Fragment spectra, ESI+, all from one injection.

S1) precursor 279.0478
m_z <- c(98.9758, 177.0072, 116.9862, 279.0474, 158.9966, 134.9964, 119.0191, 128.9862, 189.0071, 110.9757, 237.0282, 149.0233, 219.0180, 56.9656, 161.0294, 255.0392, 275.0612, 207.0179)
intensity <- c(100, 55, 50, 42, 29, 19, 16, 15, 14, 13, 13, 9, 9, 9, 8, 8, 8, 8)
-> Probably not a sample metabolite as such: calcium adduct ion, CaC5H16N2O7Na+. Energy setting: 27.5.

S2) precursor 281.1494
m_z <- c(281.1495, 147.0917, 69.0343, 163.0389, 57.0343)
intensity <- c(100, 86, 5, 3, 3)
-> Ion formula probably C14H21N2O4+. Energy setting: 27.5.
Fragment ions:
- 281.1495 C14H21N2O4+ precursor
- 147.0917 C9H11N2+ (C5H10O4 lost)
- 69.0343 C4H5O+

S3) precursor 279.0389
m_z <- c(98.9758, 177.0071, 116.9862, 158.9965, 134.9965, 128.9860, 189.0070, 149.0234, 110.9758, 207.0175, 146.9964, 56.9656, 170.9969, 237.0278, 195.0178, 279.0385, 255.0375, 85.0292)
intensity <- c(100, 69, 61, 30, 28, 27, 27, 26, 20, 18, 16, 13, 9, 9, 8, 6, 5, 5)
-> Probably not a sample metabolite as such: calcium adduct ion, CaC8H15O8+. Energy setting: 27.5.

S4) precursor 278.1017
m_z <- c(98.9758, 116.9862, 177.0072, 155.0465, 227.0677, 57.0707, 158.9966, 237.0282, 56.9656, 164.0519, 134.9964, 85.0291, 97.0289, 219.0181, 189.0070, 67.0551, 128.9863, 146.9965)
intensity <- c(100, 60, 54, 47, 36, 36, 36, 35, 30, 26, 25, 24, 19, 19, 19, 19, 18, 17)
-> Small ions: 97.0289 C5H5O2+. Energy setting: 27.5.

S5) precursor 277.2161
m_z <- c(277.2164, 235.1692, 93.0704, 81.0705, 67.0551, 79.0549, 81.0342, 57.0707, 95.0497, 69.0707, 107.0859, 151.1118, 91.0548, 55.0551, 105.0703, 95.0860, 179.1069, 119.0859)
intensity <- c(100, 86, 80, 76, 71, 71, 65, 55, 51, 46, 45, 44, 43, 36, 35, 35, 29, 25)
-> A weak lead: FA 18:3;O, C18H30O3, [M+H-H2O]+. Energy setting: 27.5.
Fragment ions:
- 277.2164 C18H29O2+ precursor
- 235.1692 C15H23O2+ (C3H6 lost)
- 179.1069 C11H15O2+ (C7H14 lost)
- 151.1118 C10H15O+ (C8H14O lost)
- 119.0859 C9H11+ (C9H18O2 lost)
- 107.0859 C8H11+ (C10H18O2 lost)
- 105.0703 C8H9+ (C10H20O2 lost)
- 95.0860 C7H11+ (C11H18O2 lost)
- 95.0497 C6H7O+ (C12H22O lost)
- 93.0704 C7H9+ (C11H20O2 lost)
- 91.0548 C7H7+ (C11H22O2 lost)
- 81.0705 C6H9+ (C12H20O2 lost)
- 81.0342 C5H5O+ (C13H24O lost)
- 79.0549 C6H7+ (C12H22O2 lost)
- 69.0707 C5H9+
- 67.0551 C5H7+
- 57.0707 C4H9+
- 55.0551 C4H7+

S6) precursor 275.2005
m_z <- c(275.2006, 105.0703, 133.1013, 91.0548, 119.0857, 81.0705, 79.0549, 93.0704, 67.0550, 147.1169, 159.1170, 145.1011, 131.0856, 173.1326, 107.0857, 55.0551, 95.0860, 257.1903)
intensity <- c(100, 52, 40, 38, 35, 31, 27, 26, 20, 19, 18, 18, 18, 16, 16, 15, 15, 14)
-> Losses from the precursor: H2O to 257.1903. Small ions: 173.1326 C13H17+, 159.1170 C12H15+, 147.1169 C11H15+, 145.1011 C11H13+, 133.1013 C10H13+, 131.0856 C10H11+, 119.0857 C9H11+, 107.0857 C8H11+, 105.0703 C8H9+, 95.0860 C7H11+, 93.0704 C7H9+, 91.0548 C7H7+. Often a marker: 91.0548 (benzyl or tropylium); isomers are possible. Energy setting: 27.5.

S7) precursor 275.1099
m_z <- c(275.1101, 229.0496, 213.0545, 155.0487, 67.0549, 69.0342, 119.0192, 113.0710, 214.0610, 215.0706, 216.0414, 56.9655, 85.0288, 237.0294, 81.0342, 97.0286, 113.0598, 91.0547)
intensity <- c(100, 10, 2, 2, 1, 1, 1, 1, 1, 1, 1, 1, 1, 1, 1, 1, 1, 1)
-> Small ions: 113.0710 C5H9N2O+, 113.0598 C6H9O2+, 97.0286 C5H5O2+, 91.0547 C7H7+, 85.0288 C4H5O2+. Energy setting: 27.5.

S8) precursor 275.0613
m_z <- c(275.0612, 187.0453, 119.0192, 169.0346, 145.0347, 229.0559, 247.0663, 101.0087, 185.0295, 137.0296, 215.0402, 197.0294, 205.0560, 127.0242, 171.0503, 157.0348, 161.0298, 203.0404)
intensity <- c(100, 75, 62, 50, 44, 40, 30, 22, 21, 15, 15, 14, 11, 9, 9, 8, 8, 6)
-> Losses from the precursor: CO to 247.0663, CH2O2 to 229.0559, C2H4O2 to 215.0402. Energy setting: 27.5.

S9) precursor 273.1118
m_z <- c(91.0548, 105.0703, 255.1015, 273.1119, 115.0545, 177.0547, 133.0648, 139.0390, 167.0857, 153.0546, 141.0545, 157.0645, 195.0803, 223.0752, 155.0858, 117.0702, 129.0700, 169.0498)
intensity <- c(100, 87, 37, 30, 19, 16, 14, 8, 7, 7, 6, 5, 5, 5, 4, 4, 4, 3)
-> Likely formula C16H16O4 ([M+H]+, ion C16H17O4+). Likely class: Linear 1,3-diarylpropanoids. Energy setting: 27.5.
Candidates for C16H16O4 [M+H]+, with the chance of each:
- 0.30 2',6'-dihydroxy-4'-methoxydihydrochalcone, COc1cc(O)c(C(=O)CCc2ccccc2)c(O)c1
- 0.70 other
Fragment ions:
- 273.1119 C16H17O4+ precursor
- 255.1015 C16H15O3+ (H2O lost)
- 223.0752 C15H11O2+ (CH6O2 lost)
- 195.0803 C14H11O+ (C2H6O3 lost)
- 177.0547 C10H9O3+ (C6H8O lost)
- 167.0857 C13H11+ (C3H6O4 lost)
- 157.0645 C11H9O+ (C5H8O3 lost)
- 153.0546 C8H9O3+ (C8H8O lost)
- 141.0545 C7H9O3+ (C9H8O lost)
- 139.0390 C7H7O3+ (C9H10O lost)
- 133.0648 C9H9O+ (C7H8O3 lost)
- 115.0545 C9H7+ (C7H10O4 lost)
- 105.0703 C8H9+ (C8H8O4 lost)
- 91.0548 C7H7+ (C9H10O4 lost)

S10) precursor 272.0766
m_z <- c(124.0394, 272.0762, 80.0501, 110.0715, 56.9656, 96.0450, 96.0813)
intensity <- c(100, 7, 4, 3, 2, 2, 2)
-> Likely formula C11H13NO7 ([M+H]+, ion C11H14NO7+). Energy setting: 27.5.
Fragment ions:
- 272.0762 C11H14NO7+ precursor
- 124.0394 C6H6NO2+ (C5H8O5 lost)

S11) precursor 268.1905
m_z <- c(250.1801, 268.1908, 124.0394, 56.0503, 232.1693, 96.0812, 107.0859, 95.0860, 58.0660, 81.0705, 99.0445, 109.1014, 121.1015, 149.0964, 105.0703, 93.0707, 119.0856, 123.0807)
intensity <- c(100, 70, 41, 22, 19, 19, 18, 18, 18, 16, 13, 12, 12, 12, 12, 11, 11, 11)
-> Likely formula C15H25NO3 ([M+H]+, ion C15H26NO3+). Energy setting: 27.5.
Fragment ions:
- 268.1908 C15H26NO3+ precursor
- 250.1801 C15H24NO2+ (H2O lost)
- 232.1693 C15H22NO+ (2 H2O lost)
- 149.0964 C10H13O+ (C5H13NO2 lost)
- 124.0394 C6H6NO2+ (C9H20O lost)
- 123.0807 C8H11O+ (C7H15NO2 lost)
- 121.1015 C9H13+ (C6H13NO3 lost)
- 119.0856 C9H11+ (C6H15NO3 lost)
- 109.1014 C8H13+ (C7H13NO3 lost)
- 107.0859 C8H11+ (C7H15NO3 lost)
- 105.0703 C8H9+ (C7H17NO3 lost)
- 99.0445 C5H7O2+ (C10H19NO lost)
- 96.0812 C6H10N+ (C9H16O3 lost)
- 95.0860 C7H11+ (C8H15NO3 lost)
- 93.0707 C7H9+ (C8H17NO3 lost)
- 81.0705 C6H9+ (C9H17NO3 lost)
- 58.0660 C3H8N+
- 56.0503 C3H6N+

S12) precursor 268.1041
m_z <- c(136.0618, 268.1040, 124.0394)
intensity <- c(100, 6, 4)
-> Likely Adenosine, Nc1ncnc2c1ncn2C1OC(CO)C(O)C1O (C10H13N5O4, [M+H]+). Energy setting: 27.5.
Candidates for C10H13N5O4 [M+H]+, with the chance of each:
- 0.81 Adenosine, Nc1ncnc2c1ncn2C1OC(CO)C(O)C1O
- 0.19 other
Fragment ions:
- 268.1040 C10H14N5O4+ precursor
- 136.0618 C5H6N5+ protonated adenine

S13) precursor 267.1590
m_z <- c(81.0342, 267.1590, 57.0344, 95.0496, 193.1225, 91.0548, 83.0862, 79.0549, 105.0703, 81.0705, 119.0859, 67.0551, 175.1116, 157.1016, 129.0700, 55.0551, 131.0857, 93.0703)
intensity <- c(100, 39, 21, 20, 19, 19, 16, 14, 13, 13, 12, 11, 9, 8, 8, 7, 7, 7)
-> Likely formula C15H22O4 ([M+H]+, ion C15H23O4+). Energy setting: 27.5.
Candidates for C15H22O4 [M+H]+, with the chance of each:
- 0.14 O=C(CCCCCCCc1ccco1)OCC1CO1 (in silico)
- 0.86 other
Fragment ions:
- 267.1590 C15H23O4+ precursor
- 193.1225 C12H17O2+ (C3H6O2 lost)
- 175.1116 C12H15O+ (C3H8O3 lost)
- 157.1016 C12H13+ (C3H10O4 lost)
- 131.0857 C10H11+ (C5H12O4 lost)
- 129.0700 C10H9+ (C5H14O4 lost)
- 119.0859 C9H11+ (C6H12O4 lost)
- 105.0703 C8H9+ (C7H14O4 lost)
- 95.0496 C6H7O+ (C9H16O3 lost)
- 93.0703 C7H9+ (C8H14O4 lost)
- 91.0548 C7H7+ (C8H16O4 lost)
- 83.0862 C6H11+ (C9H12O4 lost)
- 81.0705 C6H9+ (C9H14O4 lost)
- 81.0342 C5H5O+ (C10H18O3 lost)
- 79.0549 C6H7+ (C9H16O4 lost)
- 67.0551 C5H7+
- 57.0344 C3H5O+
- 55.0551 C4H7+

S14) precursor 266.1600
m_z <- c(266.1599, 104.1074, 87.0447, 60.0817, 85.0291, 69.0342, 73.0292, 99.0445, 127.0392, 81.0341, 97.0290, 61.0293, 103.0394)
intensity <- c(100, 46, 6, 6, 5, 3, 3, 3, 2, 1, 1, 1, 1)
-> [M]+ of C11H24NO6; a weak lead is C[N+](C)(C)CCOC1OC(CO)C(O)C(O)C1O or something close to it. Likely class: Organooxygen compounds. Energy setting: 27.5.
Candidates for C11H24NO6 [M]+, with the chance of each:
- 0.51 C[N+](C)(C)CCOC1OC(CO)C(O)C(O)C1O
- 0.07 C[N+](C)(C)CCOCC1OC(O)C(O)C(O)C1O
- 0.42 other
Fragment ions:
- 266.1599 C11H24NO6+ precursor
- 104.1074 C5H14NO+ (C6H10O5 lost)
- 99.0445 C5H7O2+ (C6H17NO4 lost)
- 87.0447 C4H7O2+ (C7H17NO4 lost)
- 85.0291 C4H5O2+ (C7H19NO4 lost)
- 73.0292 C3H5O2+ (C8H19NO4 lost)
- 69.0342 C4H5O+ (C7H19NO5 lost)
- 60.0817 C3H10N+

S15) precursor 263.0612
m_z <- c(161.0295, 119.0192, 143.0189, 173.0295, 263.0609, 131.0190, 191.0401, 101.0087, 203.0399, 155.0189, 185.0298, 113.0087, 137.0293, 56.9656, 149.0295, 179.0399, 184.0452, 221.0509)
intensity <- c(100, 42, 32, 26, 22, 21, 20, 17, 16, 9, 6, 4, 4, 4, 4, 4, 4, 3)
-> Losses from the precursor: C2H4O2 to 203.0399, C5H8O4 to 131.0190, C6H10O5 to 101.0087. Energy setting: 27.5.

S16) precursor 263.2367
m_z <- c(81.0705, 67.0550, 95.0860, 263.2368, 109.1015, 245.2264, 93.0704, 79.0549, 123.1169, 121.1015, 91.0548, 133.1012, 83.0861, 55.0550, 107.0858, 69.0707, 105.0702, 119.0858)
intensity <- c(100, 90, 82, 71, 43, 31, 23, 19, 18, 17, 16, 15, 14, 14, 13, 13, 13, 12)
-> Ion formula C18H31O+; adduct and structure open. Energy setting: 27.5.
Fragment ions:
- 263.2368 C18H31O+ precursor
- 245.2264 C18H29+ (H2O lost)
- 133.1012 C10H13+ (C8H18O lost)
- 123.1169 C9H15+ (C9H16O lost)
- 121.1015 C9H13+ (C9H18O lost)
- 119.0858 C9H11+ (C9H20O lost)
- 109.1015 C8H13+ (C10H18O lost)
- 107.0858 C8H11+ (C10H20O lost)
- 105.0702 C8H9+ (C10H22O lost)
- 95.0860 C7H11+ (C11H20O lost)
- 93.0704 C7H9+ (C11H22O lost)
- 91.0548 C7H7+ (C11H24O lost)
- 83.0861 C6H11+ (C12H20O lost)
- 81.0705 C6H9+ (C12H22O lost)
- 79.0549 C6H7+ (C12H24O lost)
- 69.0707 C5H9+ (C13H22O lost)
- 67.0550 C5H7+ (C13H24O lost)
- 55.0550 C4H7+

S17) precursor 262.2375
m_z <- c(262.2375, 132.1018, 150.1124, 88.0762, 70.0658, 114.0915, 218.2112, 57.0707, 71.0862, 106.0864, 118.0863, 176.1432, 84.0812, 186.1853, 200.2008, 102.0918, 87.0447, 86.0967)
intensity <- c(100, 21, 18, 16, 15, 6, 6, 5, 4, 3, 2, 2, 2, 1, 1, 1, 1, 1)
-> Tentatively tris(2-hydroxyethyl)-octylazanium, CCCCCCCC[N+](CCO)(CCO)CCO (C14H32NO3, [M]+). Energy setting: 27.5.
Candidates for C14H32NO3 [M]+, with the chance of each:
- 0.68 tris(2-hydroxyethyl)-octylazanium, CCCCCCCC[N+](CCO)(CCO)CCO
- 0.32 other
Fragment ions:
- 262.2375 C14H32NO3+ precursor
- 218.2112 C12H28NO2+ (C2H4O lost)
- 200.2008 C12H26NO+ (C2H6O2 lost)
- 186.1853 C11H24NO+ (C3H8O2 lost)
- 150.1124 C6H16NO3+ (C8H16 lost)
- 132.1018 C6H14NO2+ (C8H18O lost)
- 118.0863 C5H12NO2+ (C9H20O lost)
- 114.0915 C6H12NO+ (C8H20O2 lost)
- 106.0864 C4H12NO2+ (C10H20O lost)
- 102.0918 C5H12NO+ (C9H20O2 lost)
- 88.0762 C4H10NO+ (C10H22O2 lost)
- 87.0447 C4H7O2+ (C10H25NO lost)
- 84.0812 C5H10N+ (C9H22O3 lost)
- 71.0862 C5H11+ (C9H21NO3 lost)
- 70.0658 C4H8N+ (C10H24O3 lost)
- 57.0707 C4H9+

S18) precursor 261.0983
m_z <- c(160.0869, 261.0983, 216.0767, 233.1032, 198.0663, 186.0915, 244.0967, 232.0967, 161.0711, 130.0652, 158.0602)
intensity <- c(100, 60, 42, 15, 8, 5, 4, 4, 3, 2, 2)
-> Likely formula C12H12N4O3 ([M+H]+, ion C12H13N4O3+). Energy setting: 27.5.
Fragment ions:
- 261.0983 C12H13N4O3+ precursor
- 233.1032 C11H13N4O2+ (CO lost)
- 216.0767 C11H10N3O2+ (CH3NO lost)
- 198.0663 C11H8N3O+ (CH5NO2 lost)
- 160.0869 C9H10N3+ (C3H3NO3 lost)

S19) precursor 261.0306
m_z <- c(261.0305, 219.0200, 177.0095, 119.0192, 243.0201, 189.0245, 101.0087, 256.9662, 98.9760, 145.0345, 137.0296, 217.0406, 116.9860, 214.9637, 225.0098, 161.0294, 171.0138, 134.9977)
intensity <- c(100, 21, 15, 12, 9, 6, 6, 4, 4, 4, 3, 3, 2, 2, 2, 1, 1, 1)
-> Losses from the precursor: H2O to 243.0201, C2H2O to 219.0200, CO2 to 217.0406. Energy setting: 27.5.

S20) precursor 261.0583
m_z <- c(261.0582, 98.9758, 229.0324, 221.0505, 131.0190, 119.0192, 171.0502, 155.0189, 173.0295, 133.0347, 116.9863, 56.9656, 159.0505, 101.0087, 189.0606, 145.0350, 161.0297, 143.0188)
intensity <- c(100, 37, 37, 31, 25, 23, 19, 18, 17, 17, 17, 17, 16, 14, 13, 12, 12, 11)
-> Losses from the precursor: CH4O to 229.0324. Energy setting: 27.5.

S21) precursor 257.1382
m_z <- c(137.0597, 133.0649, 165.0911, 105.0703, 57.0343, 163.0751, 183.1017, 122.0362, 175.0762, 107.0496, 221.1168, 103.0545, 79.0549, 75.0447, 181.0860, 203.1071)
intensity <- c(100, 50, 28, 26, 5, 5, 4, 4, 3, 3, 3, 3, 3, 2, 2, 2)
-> Tentatively 2-[4-(3-Hydroxypropyl)-2-methoxyphenoxy]-1,3-propanediol, COc1cc(CCCO)ccc1OC(CO)CO (C13H20O5, [M+H]+). Likely class: Phenol ethers. Energy setting: 27.5.
Candidates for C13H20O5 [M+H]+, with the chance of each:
- 0.65 2-[4-(3-Hydroxypropyl)-2-methoxyphenoxy]-1,3-propanediol, COc1cc(CCCO)ccc1OC(CO)CO
- 0.35 other
Fragment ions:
- 183.1017 C10H15O3+ (C3H6O2 lost)
- 165.0911 C10H13O2+ (C3H8O3 lost)
- 163.0751 C10H11O2+ (C3H10O3 lost)
- 137.0597 C8H9O2+ (C5H12O3 lost)
- 133.0649 C9H9O+ (C4H12O4 lost)
- 105.0703 C8H9+ (C5H12O5 lost)
- 57.0343 C3H5O+

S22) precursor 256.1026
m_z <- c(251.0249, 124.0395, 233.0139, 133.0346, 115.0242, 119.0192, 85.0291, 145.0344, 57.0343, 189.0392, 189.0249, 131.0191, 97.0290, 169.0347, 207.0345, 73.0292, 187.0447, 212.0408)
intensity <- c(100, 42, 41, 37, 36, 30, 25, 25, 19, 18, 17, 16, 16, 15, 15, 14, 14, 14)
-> Ion formula C8H18NO8+; adduct and structure open. Energy setting: 27.5.

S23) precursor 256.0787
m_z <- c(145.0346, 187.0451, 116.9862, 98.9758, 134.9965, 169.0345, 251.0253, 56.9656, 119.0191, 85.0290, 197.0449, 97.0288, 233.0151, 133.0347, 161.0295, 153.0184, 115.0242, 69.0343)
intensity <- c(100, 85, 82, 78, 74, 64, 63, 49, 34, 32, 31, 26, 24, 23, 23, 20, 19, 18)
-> Small ions: 97.0288 C5H5O2+. Energy setting: 27.5.

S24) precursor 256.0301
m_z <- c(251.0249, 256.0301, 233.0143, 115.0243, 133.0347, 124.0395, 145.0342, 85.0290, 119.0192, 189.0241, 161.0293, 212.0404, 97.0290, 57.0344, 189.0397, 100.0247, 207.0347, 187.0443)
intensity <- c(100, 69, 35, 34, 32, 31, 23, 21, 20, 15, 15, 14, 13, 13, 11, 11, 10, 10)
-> Losses from the precursor: CO2 to 212.0404. Energy setting: 27.5.

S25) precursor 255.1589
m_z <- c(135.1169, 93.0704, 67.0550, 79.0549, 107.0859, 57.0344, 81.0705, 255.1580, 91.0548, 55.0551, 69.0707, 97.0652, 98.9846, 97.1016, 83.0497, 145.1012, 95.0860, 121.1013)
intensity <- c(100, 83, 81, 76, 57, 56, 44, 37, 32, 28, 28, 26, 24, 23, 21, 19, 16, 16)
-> Likely formula C14H22O4 ([M+H]+, ion C14H23O4+). Energy setting: 27.5.
Fragment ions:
- 255.1580 C14H23O4+ precursor
- 145.1012 C11H13+ (C3H10O4 lost)
- 135.1169 C10H15+ (C4H8O4 lost)
- 121.1013 C9H13+ (C5H10O4 lost)
- 107.0859 C8H11+ (C6H12O4 lost)
- 97.1016 C7H13+ (C7H10O4 lost)
- 97.0652 C6H9O+ (C8H14O3 lost)
- 95.0860 C7H11+ (C7H12O4 lost)
- 93.0704 C7H9+ (C7H14O4 lost)
- 91.0548 C7H7+ (C7H16O4 lost)
- 83.0497 C5H7O+ (C9H16O3 lost)
- 81.0705 C6H9+ (C8H14O4 lost)
- 79.0549 C6H7+ (C8H16O4 lost)
- 69.0707 C5H9+ (C9H14O4 lost)
- 67.0550 C5H7+ (C9H16O4 lost)
- 57.0344 C3H5O+ (C11H18O3 lost)
- 55.0551 C4H7+

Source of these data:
Source given for the study: Carya illinoinensis
MS platform: Q Exactive
Project: Reference metabolome of Carya illinoinensis, several tissues, redundant spectra removed
